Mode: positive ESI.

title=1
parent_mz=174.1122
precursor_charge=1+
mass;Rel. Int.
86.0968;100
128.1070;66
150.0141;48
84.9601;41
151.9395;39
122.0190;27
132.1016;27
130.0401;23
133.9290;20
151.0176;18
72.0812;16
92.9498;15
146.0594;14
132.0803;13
Main product ions: 132.1016 C6H14NO2+, 128.1070 C7H14NO+, 86.0968 C5H12N+, 72.0812 C4H10N+. Likely formula C8H15NO3 ([M+H]+, ion C8H16NO3+). Retention time: 408 s.

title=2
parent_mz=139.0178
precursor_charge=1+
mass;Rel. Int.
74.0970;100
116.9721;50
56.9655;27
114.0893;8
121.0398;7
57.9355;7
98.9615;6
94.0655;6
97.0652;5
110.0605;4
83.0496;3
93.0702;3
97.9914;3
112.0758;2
Not annotated. Retention time: 417 s.

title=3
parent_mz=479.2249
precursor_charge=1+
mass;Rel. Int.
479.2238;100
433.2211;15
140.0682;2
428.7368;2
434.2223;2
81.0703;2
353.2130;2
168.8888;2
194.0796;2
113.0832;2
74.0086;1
Best ion formula, uncertain: C23H36NaO9+. This scan alone may not settle the call. Confidence 0.70. Retention time: 408 s.

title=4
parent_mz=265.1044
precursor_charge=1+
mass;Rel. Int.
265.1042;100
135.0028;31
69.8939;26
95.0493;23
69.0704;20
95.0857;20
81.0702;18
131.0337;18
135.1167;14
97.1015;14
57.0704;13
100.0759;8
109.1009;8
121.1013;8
By mass alone: 95.0857 C7H11+, 95.0493 C6H7O+, 69.0704 C5H9+. Retention time: 407 s.

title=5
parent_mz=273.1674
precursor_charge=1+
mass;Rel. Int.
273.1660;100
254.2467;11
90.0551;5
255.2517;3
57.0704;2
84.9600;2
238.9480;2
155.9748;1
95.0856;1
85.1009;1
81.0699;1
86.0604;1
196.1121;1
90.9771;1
By mass alone: 95.0856 C7H11+, 85.1009 C6H13+, 57.0704 C4H9+. Retention time: 408 s.

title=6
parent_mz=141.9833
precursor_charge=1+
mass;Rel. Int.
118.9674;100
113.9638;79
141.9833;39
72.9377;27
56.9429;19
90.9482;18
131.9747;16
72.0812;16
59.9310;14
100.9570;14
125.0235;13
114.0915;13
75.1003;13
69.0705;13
Probably not a sample metabolite as such: chromium adduct ion, CrC2H6N2O2+. Confidence 0.82. Retention time: 414 s.

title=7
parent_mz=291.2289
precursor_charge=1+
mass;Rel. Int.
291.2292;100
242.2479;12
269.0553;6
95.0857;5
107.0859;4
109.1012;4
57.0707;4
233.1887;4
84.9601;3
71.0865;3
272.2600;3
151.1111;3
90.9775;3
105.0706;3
Best ion formula, uncertain: C17H32NaO2+. Another ion of the same compound would help confirm this. Confidence 0.69. Retention time: 408 s.

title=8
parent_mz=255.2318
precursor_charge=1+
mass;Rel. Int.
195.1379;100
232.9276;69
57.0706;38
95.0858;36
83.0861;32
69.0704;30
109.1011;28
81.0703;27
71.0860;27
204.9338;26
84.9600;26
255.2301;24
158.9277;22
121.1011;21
The ion is C16H31O2+. Likely class: Fatty Acyls. Confidence 1.00. Retention time: 416 s.

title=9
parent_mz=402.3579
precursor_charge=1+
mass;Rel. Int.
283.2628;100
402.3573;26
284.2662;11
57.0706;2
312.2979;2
Best ion formula, uncertain: C23H48NO4+. Confidence 0.76. Retention time: 407 s.
Candidates for C23H48NO4 [M]+, with the chance of each: 0.30 2-hexadecanoyloxyethyl-bis(2-hydroxyethyl)-methylazanium, CCCCCCCCCCCCCCCC(=O)OCC[N+](C)(CCO)CCO; 0.70 not listed

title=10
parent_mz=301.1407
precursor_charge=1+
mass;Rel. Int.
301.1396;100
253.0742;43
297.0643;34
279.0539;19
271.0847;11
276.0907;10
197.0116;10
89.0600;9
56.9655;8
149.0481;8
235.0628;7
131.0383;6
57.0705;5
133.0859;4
By mass alone: 89.0600 C4H9O2+, 57.0705 C4H9+. Often a marker: 89.0600 (polyethylene glycol unit); isomers are possible. Retention time: 413 s.

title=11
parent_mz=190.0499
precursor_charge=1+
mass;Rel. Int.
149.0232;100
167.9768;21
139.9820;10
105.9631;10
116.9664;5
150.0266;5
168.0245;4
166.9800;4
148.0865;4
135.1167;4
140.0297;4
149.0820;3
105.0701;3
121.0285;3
Best ion formula, uncertain: C10H8NO3+. Another ion of the same compound would help confirm this. Confidence 0.86. Retention time: 411 s.

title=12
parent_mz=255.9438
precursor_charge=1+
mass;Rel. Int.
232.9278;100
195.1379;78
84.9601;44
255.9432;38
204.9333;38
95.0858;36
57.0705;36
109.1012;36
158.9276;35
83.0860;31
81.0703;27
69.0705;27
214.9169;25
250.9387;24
No annotation. Retention time: 405 s.

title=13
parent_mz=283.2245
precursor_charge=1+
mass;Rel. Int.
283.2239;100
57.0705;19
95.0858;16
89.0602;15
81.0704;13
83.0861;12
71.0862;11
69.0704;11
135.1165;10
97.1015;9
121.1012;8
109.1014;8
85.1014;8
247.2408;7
Best ion formula, uncertain: C15H32NaO3+. Another ion of the same compound would help confirm this. Confidence 0.68. Retention time: 414 s.

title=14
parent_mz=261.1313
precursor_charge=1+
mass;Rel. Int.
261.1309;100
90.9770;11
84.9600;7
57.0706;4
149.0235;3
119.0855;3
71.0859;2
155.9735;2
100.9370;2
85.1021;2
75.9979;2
Best ion formula, uncertain: C10H22NaO6+. Another ion of the same compound would help confirm this. Retention time: 407 s.

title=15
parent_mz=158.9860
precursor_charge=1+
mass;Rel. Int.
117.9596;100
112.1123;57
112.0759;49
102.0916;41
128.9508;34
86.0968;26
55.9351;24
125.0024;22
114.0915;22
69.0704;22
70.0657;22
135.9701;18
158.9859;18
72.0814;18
Unassigned. Retention time: 409 s.

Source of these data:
Acquired on: Q Exactive
Run type: standard
Method: C18 positive ESI Q Exactive Plus
Project: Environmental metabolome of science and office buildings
